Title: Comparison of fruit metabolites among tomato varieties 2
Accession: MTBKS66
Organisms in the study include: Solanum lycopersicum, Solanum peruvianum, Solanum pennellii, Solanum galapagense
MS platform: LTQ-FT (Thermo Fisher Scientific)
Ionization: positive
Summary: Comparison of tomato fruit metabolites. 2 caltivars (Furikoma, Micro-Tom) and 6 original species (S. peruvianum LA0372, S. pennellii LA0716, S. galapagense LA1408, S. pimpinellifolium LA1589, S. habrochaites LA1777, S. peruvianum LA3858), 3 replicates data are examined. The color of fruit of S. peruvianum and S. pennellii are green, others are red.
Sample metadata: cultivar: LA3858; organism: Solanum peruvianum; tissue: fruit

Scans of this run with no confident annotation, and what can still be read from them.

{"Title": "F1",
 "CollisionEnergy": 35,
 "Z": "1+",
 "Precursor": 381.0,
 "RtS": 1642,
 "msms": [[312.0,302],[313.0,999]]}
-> Reads as inorganic or metal-containing ion. This scan alone may not settle the call.

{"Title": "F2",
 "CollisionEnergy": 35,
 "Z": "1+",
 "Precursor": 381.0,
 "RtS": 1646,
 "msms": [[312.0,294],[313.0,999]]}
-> Reads as inorganic or metal-containing ion. This scan alone may not settle the call.

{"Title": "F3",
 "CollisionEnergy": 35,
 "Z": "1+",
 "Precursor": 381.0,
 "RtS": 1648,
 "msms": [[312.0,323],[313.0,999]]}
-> Reads as inorganic or metal-containing ion. This scan alone may not settle the call.

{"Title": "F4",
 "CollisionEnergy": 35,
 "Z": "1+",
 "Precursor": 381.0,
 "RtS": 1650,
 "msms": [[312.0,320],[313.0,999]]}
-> Reads as inorganic or metal-containing ion. This scan alone may not settle the call.

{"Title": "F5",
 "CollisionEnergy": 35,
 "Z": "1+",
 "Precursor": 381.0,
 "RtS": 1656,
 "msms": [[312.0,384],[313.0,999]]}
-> Reads as metal adduct ion.

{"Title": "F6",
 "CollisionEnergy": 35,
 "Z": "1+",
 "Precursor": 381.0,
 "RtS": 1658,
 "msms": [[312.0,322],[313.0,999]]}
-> Reads as inorganic or metal-containing ion. This scan alone may not settle the call.

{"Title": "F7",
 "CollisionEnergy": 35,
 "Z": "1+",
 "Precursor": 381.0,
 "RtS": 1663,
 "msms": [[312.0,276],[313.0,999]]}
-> Reads as inorganic or metal-containing ion. This scan alone may not settle the call.

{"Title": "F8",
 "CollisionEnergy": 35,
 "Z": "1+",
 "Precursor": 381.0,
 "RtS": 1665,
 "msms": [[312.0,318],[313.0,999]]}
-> Reads as inorganic or metal-containing ion.

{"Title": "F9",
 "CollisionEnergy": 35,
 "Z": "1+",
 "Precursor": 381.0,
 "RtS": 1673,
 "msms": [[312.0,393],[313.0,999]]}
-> Reads as inorganic or metal-containing ion. This scan alone may not settle the call.

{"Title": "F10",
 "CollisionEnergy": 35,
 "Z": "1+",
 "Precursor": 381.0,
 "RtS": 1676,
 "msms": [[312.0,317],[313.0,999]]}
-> Reads as inorganic or metal-containing ion. This scan alone may not settle the call.

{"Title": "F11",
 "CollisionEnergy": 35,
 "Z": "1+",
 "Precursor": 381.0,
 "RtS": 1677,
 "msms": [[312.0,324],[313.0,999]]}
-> Reads as inorganic or metal-containing ion. This scan alone may not settle the call.

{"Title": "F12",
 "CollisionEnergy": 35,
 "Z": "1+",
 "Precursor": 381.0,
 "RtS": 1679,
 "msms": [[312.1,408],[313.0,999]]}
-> Reads as inorganic or metal-containing ion. This scan alone may not settle the call.

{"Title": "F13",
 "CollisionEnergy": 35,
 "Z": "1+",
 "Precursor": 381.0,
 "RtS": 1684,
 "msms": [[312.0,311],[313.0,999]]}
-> Reads as inorganic or metal-containing ion. This scan alone may not settle the call.

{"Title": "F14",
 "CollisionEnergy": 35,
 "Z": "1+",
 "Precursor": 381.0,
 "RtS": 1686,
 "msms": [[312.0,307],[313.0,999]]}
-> Reads as inorganic or metal-containing ion. This scan alone may not settle the call.

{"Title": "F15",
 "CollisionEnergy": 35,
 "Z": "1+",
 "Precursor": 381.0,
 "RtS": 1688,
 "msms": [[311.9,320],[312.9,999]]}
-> Reads as inorganic or metal-containing ion. This scan alone may not settle the call.

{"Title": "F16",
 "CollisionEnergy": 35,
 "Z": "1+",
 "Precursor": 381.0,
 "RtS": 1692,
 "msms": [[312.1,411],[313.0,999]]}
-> Reads as inorganic or metal-containing ion. This scan alone may not settle the call.

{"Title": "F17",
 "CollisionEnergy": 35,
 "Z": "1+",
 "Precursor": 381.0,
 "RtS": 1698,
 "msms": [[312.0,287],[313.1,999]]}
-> Reads as inorganic or metal-containing ion. This scan alone may not settle the call.

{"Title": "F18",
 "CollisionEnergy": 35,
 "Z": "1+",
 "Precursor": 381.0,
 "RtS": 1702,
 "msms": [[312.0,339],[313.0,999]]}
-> Reads as inorganic or metal-containing ion. This scan alone may not settle the call.

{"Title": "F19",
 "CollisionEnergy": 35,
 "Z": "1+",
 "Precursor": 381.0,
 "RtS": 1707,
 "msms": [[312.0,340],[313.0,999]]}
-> Reads as inorganic or metal-containing ion. This scan alone may not settle the call.

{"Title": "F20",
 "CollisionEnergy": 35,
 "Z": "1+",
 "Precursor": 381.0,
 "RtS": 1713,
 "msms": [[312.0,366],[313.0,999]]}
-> Reads as inorganic or metal-containing ion.

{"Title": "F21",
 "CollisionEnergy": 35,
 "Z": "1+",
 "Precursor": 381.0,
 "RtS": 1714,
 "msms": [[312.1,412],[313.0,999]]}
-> Reads as inorganic or metal-containing ion. This scan alone may not settle the call.

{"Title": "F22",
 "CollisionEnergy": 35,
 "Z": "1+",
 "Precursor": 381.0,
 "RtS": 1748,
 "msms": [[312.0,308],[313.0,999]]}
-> Reads as inorganic or metal-containing ion. This scan alone may not settle the call.

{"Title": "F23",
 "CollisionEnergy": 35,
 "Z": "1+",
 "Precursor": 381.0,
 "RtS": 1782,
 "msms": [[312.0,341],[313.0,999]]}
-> Reads as inorganic or metal-containing ion. This scan alone may not settle the call.

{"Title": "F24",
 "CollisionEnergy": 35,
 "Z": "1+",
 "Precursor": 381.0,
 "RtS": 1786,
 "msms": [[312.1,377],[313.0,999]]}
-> Reads as inorganic or metal-containing ion. This scan alone may not settle the call.

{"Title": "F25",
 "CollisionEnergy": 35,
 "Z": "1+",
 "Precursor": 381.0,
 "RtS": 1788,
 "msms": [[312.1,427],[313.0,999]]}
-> Reads as inorganic or metal-containing ion. This scan alone may not settle the call.

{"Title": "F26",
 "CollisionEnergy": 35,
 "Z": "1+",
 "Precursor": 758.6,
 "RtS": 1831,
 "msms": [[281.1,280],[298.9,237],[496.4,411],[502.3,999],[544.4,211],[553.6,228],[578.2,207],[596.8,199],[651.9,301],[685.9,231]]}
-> Tentative composition C42H81NO8P+. This scan alone may not settle the call.

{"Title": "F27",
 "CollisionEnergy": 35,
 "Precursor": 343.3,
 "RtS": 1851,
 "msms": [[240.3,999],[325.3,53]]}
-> Composition C19H39N2O3+; not identified further. This scan alone may not settle the call.

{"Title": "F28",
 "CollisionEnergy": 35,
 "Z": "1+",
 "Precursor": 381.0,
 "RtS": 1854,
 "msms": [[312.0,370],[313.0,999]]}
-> Reads as inorganic or metal-containing ion. This scan alone may not settle the call.

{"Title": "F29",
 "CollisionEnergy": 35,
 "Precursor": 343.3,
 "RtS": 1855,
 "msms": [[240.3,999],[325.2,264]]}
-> Composition C19H39N2O3+; not identified further. This scan alone may not settle the call.

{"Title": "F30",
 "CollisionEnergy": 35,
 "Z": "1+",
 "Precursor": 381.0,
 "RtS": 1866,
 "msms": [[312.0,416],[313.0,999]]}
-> Reads as inorganic or metal-containing ion. This scan alone may not settle the call.

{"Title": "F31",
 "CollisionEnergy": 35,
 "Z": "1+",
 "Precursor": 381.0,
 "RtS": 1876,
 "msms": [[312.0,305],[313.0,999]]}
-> Reads as inorganic or metal-containing ion. This scan alone may not settle the call.

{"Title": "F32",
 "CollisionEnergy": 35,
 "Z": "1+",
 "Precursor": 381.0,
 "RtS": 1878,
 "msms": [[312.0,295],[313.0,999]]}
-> Reads as inorganic or metal-containing ion. This scan alone may not settle the call.

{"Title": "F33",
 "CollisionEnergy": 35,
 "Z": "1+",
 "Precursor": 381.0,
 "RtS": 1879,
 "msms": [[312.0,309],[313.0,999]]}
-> Reads as inorganic or metal-containing ion. This scan alone may not settle the call.

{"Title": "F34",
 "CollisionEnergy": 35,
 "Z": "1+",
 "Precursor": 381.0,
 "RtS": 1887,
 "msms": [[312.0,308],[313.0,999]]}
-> Reads as inorganic or metal-containing ion. This scan alone may not settle the call.
